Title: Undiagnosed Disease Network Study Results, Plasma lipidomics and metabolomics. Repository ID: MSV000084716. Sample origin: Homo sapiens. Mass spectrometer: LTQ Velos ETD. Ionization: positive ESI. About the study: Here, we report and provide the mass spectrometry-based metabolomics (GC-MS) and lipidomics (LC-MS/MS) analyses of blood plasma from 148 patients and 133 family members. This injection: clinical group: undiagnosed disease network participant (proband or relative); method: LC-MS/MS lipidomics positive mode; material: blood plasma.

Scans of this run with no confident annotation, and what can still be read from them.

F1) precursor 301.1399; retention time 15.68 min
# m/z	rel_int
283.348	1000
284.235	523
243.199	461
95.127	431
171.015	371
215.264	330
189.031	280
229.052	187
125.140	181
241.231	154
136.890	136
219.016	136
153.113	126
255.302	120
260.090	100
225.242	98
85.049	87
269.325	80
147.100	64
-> Best ion formula, uncertain: C16H22NaO4+. This scan alone may not settle the call.

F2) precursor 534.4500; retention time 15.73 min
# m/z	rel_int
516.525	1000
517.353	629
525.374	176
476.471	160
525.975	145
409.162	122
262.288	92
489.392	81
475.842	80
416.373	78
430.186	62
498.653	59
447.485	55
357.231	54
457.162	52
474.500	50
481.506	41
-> Best ion formula, uncertain: C33H60NO4+. This scan alone may not settle the call. Some main peaks are unassigned, so the spectrum may be mixed.

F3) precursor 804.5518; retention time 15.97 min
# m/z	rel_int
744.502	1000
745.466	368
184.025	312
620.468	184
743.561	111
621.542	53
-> Best ion formula, uncertain: C46H79NO8P+. This ion alone may not settle the call.

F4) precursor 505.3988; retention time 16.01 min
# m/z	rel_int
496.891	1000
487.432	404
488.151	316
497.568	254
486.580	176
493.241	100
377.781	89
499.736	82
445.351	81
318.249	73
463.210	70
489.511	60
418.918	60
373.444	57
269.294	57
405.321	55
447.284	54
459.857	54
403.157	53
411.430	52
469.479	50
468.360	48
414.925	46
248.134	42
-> Best ion formula, uncertain: C30H53N2O4+. This scan alone may not settle the call. Some main peaks are unassigned, so the spectrum may be mixed.

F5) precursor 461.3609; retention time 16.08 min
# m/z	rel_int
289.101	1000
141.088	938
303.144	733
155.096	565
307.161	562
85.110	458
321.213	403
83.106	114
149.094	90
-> Composition C29H49O4+; not identified further. This scan alone may not settle the call. Some main peaks are unassigned, so the spectrum may be mixed.

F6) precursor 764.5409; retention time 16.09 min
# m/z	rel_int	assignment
592.595	1000
195.015	947	C8H5NO5+•
570.608	754
610.603	90
591.724	43
-> Best ion formula, uncertain: C40H79NO10P+. This scan alone may not settle the call.

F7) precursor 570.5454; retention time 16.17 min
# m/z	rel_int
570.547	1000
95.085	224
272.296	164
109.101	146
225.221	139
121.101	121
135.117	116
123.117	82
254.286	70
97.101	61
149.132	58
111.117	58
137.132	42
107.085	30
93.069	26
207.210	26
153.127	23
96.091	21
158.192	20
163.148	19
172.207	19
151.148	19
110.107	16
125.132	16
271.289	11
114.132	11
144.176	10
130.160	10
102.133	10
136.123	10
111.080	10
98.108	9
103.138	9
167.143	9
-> Fragments with one fitting formula: 163.148 C12H19+, 153.127 C10H17O+, 151.148 C11H19+, 149.132 C11H17+, 137.132 C10H17+, 135.117 C10H15+, 125.132 C9H17+, 123.117 C9H15+, 121.101 C9H13+, 111.117 C8H15+, 109.101 C8H13+, 107.085 C8H11+, 97.101 C7H13+, 95.085 C7H11+, 93.069 C7H9+.

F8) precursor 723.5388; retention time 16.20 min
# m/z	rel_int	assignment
540.474	1000
664.467	415	C36H68NNaO6P+ loss of C3H9N
146.982	124	C2H5NaO4P+
723.541	41	C39H77N2NaO6P+ (precursor)
-> Tentatively the lipid SM 34:2;O2 (C39H77N2O6P, [M+Na]+).

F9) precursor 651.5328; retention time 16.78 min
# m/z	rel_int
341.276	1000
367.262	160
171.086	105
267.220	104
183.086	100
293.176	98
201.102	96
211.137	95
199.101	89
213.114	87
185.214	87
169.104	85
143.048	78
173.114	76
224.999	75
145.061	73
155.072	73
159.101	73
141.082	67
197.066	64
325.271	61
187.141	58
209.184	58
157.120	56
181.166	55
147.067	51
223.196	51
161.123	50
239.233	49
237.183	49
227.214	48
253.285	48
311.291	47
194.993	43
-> Best ion formula, uncertain: C43H71O4+. This scan alone may not settle the call. Some main peaks are unassigned, so the spectrum may be mixed.

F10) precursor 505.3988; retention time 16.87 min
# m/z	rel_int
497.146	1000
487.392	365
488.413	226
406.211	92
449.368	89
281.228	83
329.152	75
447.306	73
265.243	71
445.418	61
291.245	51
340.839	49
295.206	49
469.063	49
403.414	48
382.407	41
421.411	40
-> Best ion formula, uncertain: C30H53N2O4+. This scan alone may not settle the call. Some main peaks are unassigned, so the spectrum may be mixed.

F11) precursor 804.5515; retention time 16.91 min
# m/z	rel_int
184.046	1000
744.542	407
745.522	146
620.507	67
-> Best ion formula, uncertain: C46H79NO8P+. This scan alone may not settle the call.

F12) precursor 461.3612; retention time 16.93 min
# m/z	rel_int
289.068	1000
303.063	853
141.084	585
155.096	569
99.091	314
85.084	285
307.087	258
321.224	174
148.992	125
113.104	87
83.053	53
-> Best ion formula, uncertain: C29H49O4+. This scan alone may not settle the call. Some main peaks are unassigned, so the spectrum may be mixed.

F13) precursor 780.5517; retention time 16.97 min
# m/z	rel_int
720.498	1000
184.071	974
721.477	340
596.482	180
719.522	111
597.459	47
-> Composition C44H79NO8P+; not identified further.

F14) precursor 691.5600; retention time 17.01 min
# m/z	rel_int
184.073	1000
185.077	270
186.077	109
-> Reads as inorganic or metal-containing ion. This scan alone may not settle the call.

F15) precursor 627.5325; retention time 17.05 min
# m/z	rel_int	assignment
341.305	1000	C21H41O3+
627.534	389	C41H71O4+ (precursor)
95.085	292	C7H11+
119.085	224	C9H11+
203.179	202	C15H23+
109.101	179	C8H13+
91.054	177	C7H7+
133.101	172	C10H13+
105.070	153	C8H9+
93.069	115	C7H9+
395.315	113	C24H43O4+
123.117	102	C9H15+
97.101	97	C7H13+
131.085	89	C10H11+
121.101	84	C9H13+
147.117	83	C11H15+
107.085	71	C8H11+
117.070	65	C9H9+
269.226	61	C20H29+
267.268	59	C18H35O+
171.117	52	C13H15+
111.117	52	C8H15+
145.101	51	C11H13+
157.101	49	C12H13+
137.132	48	C10H17+
161.132	47	C12H17+
135.117	44	C10H15+
175.148	41	C13H19+
-> Best ion formula, uncertain: C41H71O4+.
